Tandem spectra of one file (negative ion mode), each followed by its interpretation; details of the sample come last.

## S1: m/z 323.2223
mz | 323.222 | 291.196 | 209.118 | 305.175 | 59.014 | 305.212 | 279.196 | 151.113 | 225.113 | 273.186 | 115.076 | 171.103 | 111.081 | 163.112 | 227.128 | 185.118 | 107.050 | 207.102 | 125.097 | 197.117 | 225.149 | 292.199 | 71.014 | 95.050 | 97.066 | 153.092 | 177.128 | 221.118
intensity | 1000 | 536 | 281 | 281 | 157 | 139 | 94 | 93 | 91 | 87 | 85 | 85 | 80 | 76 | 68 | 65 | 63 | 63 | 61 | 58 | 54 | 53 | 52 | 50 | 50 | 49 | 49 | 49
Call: Mass differences fit H2O to 305.212, CH4O to 291.196. By mass alone: 151.113 C10H15O-, 115.076 C6H11O2-, 97.066 C6H9O-, 95.050 C6H7O-, 71.014 C3H3O2-, 59.014 C2H3O2-. Formula: undetermined. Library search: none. Collision energy 27.5.

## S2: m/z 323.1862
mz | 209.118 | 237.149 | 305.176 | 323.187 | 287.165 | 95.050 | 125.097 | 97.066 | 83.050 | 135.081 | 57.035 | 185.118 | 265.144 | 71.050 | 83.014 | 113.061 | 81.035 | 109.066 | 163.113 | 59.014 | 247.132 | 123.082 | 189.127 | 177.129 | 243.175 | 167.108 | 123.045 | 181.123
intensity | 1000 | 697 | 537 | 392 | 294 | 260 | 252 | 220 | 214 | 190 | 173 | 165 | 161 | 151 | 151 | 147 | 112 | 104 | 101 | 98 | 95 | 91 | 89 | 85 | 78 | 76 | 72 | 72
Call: Tentatively the lipid FA 18:4;O3 (C18H28O5, [M-H]-). Collision energy 27.5.
Assigned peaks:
  57.035 C3H5O-
  59.014 C2H3O2-
  71.050 C4H7O-
  81.035 C5H5O-
  83.014 C4H3O2-
  83.050 C5H7O-
  95.050 C6H7O-
  97.066 C6H9O-
  109.066 C7H9O-
  113.061 C6H9O2-
  123.045 C7H7O2-
  123.082 C8H11O-
  125.097 C8H13O- (C10H14O4 lost)
  135.081 C9H11O- (C9H16O4 lost)
  163.113 C11H15O- (C7H12O4 lost)
  167.108 C10H15O2- (C8H12O3 lost)
  177.129 C12H17O- (C6H10O4 lost)
  181.123 C11H17O2- (C7H10O3 lost)
  185.118 C10H17O3- (C8H10O2 lost)
  209.118 C12H17O3- (C6H10O2 lost)
  237.149 C14H21O3- (C4H6O2 lost)
  243.175 C17H23O- (CH4O4 lost)
  287.165 C18H23O3- (2 H2O lost)
  305.176 C18H25O4- (H2O lost)
  323.187 C18H27O5- precursor

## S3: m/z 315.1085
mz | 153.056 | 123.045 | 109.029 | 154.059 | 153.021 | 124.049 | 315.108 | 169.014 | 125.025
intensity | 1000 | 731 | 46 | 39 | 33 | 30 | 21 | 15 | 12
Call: Tentatively Cimidahurinine, OCCc1ccc(O)c(OC2OC(CO)C(O)C(O)C2O)c1 or a related isomer (C14H20O8, [M-H]-). Likely class: Organooxygen compounds. Collision energy 27.5.
Assigned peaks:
  109.029 C6H5O2-
  123.045 C7H7O2- (C7H12O6 lost)
  153.056 C8H9O3- (C6H10O5 lost)
  315.108 C14H19O8- precursor
Candidates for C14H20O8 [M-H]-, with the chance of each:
  2-Hydroxy-4-(2-hydroxyethyl)phenyl-beta-D-glucopyranoside, OCCc1ccc(OC2OC(CO)C(O)C(O)C2O)c(O)c1, p=0.10
  Cimidahurinine, OCCc1ccc(O)c(OC2OC(CO)C(O)C(O)C2O)c1, p=0.05
  not listed, p=0.85

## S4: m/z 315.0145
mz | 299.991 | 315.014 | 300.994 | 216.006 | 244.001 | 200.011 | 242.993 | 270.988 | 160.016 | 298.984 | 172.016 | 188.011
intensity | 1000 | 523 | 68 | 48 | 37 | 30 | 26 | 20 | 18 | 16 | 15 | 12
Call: Tentatively 3-O-methylellagic acid, COc1c(O)cc2c(=O)oc3c(O)c(O)cc4c(=O)oc1c2c34 or a related isomer (C15H8O8, [M-H]-). Collision energy 27.5.
Candidates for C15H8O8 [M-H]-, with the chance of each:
  3-O-methylellagic acid, COc1c(O)cc2c(=O)oc3c(O)c(O)cc4c(=O)oc1c2c34, p=0.28
  COc1cc2c(=O)oc3c(O)c(O)cc4c(=O)oc(c1O)c2c34, p=0.11
  COc1c(O)cc2oc(=O)c3cc(O)c(O)c4oc(=O)c1c2c43 (in silico), p=0.07
  not listed, p=0.54

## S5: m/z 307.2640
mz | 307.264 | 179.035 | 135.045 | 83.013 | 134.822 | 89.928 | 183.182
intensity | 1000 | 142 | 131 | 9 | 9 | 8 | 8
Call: Best ion formula, uncertain: C20H35O2-. Collision energy 27.5.

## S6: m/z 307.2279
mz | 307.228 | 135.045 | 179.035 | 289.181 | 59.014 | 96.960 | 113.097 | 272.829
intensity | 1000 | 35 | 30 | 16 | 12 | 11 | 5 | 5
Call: Best ion formula, uncertain: C19H31O3-. Collision energy 27.5.

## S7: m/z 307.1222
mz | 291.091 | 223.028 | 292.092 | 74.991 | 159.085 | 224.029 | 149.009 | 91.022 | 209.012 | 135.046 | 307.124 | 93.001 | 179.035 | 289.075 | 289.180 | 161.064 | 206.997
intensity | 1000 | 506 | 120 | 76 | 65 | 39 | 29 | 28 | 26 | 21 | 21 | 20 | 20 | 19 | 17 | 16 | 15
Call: Ranked ion formulas (unconfirmed): C13H23O6S- (77% of fragment height); C16H20ClN2O2- (51% of fragment height). If right, neutral C13H24O6S, [M-H]-. Under C13H23O6S-: fragments: 291.091 C12H19O6S-, 223.028 C7H11O6S-, 159.085 C8H15OS-, 74.991 C2H3OS-. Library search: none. Collision energy 27.5.

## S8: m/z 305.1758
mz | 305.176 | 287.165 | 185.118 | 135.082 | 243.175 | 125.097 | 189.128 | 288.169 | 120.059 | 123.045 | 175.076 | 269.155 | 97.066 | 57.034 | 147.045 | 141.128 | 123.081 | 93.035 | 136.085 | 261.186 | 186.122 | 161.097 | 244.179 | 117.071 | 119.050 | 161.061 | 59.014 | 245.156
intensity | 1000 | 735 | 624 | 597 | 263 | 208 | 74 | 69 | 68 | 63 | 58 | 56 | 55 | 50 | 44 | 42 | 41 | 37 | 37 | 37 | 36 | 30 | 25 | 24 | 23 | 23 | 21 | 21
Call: Tentatively CC=C1C(=O)C=CC1CCC(=O)CCCCCCCC(=O)O or a related isomer (C18H26O4, [M-H]-). Likely class: Fatty Acyls. Collision energy 27.5.
Assigned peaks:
  57.034 C3H5O-
  93.035 C6H5O-
  97.066 C6H9O-
  123.045 C7H7O2- (C11H18O2 lost)
  123.081 C8H11O- (C10H14O3 lost)
  125.097 C8H13O- (C10H12O3 lost)
  135.082 C9H11O- (C9H14O3 lost)
  141.128 C9H17O- (C9H8O3 lost)
  147.045 C9H7O2- (C9H18O2 lost)
  161.097 C11H13O- (C7H12O3 lost)
  175.076 C11H11O2- (C7H14O2 lost)
  185.118 C10H17O3- (C8H8O lost)
  189.128 C13H17O- (C5H8O3 lost)
  243.175 C17H23O- (CH2O3 lost)
  261.186 C17H25O2- (CO2 lost)
  269.155 C18H21O2- (2 H2O lost)
  287.165 C18H23O3- (H2O lost)
  305.176 C18H25O4- precursor
Candidates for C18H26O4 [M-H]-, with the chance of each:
  CC=C1C(=O)C=CC1CCC(=O)CCCCCCCC(=O)O, p=0.24
  CCC1=C(C=CC(O)CC=CCCCCC(=O)O)C(=O)CC1, p=0.05
  not listed, p=0.71

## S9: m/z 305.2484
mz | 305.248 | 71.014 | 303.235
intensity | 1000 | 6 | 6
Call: Ion formula C20H33O2-; adduct and structure open. Collision energy 27.5.
Assigned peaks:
  71.014 C3H3O2-
  305.248 C20H33O2- precursor

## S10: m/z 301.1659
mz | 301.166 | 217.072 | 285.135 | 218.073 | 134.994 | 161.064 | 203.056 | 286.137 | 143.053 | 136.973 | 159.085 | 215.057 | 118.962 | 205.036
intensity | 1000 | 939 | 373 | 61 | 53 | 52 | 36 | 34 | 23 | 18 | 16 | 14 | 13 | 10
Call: Ranked ion formulas (unconfirmed): C15H25O6- (62% of fragment height). If right, neutral C15H26O6, [M-H]-. Under C15H25O6-: peaks explained: 285.135 C14H21O6-, 217.072 C9H13O6-, 134.994 C3H3O6-. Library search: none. Collision energy 27.5.

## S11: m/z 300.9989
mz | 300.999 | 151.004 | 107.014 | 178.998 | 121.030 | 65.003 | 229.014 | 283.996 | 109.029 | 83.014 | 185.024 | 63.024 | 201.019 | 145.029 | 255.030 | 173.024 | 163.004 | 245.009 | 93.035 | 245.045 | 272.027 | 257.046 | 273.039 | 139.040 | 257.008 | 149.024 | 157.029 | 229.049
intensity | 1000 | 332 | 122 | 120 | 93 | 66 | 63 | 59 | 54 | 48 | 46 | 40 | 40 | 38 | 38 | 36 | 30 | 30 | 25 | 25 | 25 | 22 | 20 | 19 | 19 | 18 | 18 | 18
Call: Ion formula C14H5O8-; adduct and structure open. Collision energy 27.5.

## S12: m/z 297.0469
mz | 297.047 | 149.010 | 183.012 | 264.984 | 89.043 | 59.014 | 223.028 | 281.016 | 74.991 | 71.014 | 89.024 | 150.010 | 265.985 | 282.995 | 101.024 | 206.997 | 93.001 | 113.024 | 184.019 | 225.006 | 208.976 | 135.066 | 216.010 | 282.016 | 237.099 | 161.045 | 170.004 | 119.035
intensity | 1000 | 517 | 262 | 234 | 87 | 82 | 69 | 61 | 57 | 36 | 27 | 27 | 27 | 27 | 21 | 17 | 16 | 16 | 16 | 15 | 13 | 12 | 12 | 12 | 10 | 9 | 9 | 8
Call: By mass alone: 89.024 C3H5O3-, 71.014 C3H3O2-, 59.014 C2H3O2-. Formula: undetermined. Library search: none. Collision energy 27.5.

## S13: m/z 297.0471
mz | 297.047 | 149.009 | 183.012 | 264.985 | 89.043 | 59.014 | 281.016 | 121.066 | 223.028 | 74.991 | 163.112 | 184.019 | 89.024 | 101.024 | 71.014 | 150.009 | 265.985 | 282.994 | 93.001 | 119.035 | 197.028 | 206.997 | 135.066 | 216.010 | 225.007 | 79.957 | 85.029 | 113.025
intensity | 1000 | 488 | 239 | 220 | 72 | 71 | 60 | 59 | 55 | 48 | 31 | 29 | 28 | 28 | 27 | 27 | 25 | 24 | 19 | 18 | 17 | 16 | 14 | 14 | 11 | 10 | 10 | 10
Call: By mass alone: 101.024 C4H5O3-, 89.024 C3H5O3-, 71.014 C3H3O2-, 59.014 C2H3O2-. Formula: undetermined. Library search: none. Collision energy 27.5.

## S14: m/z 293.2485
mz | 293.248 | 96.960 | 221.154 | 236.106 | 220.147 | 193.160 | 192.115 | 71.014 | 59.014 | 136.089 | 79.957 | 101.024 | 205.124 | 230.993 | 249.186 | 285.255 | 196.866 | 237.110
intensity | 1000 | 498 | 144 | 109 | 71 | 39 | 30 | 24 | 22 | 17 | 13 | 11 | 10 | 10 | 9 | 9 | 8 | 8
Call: Best ion formula, uncertain: C19H33O2-. Collision energy 27.5.

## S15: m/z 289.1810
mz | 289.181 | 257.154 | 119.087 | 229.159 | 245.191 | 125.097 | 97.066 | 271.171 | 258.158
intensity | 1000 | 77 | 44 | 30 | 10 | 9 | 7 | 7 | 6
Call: Ion formula C18H25O3-; adduct and structure open. Collision energy 27.5.

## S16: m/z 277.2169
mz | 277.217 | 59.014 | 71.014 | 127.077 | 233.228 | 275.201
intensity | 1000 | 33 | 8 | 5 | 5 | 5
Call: C18H29O2-; most likely C18H30O2 as [M-H]-. No structure assigned. Likely class: Fatty Acyls. Collision energy 27.5.
Assigned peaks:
  59.014 C2H3O2-
  71.014 C3H3O2-
  127.077 C7H11O2- (C11H18 lost)
  233.228 C17H29- (CO2 lost)
  277.217 C18H29O2- precursor

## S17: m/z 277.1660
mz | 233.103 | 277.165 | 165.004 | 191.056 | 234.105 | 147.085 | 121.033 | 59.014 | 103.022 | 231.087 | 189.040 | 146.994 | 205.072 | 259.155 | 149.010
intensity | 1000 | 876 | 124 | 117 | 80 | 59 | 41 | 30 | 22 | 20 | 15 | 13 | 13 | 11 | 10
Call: Ranked ion formulas (unconfirmed): C13H25O6- (53% of fragment height). If right, neutral C13H26O6, [M-H]-. Under C13H25O6-: main product ions: 233.103 C10H17O6-, 191.056 C7H11O6-. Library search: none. Collision energy 27.5.

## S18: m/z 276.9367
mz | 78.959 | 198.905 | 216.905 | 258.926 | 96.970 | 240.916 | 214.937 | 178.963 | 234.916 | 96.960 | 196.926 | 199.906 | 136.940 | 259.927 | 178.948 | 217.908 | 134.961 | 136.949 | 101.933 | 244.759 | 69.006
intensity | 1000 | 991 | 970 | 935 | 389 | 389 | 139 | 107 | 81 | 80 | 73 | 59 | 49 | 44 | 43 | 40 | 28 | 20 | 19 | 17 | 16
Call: Reads as inorganic or metal-containing ion. Collision energy 27.5.

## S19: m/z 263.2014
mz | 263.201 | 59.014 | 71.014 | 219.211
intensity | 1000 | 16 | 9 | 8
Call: Tentatively the lipid FA 17:3 (C17H28O2, [M-H]-). Collision energy 27.5.
Assigned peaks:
  59.014 C2H3O2-
  71.014 C3H3O2- (C14H24 lost)
  263.201 C17H27O2- precursor

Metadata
Source given for the study: Nyssa sinensis
MS platform: Q Exactive
Study: Reference metabolome of Nyssa sinensis, several tissues, redundant spectra removed
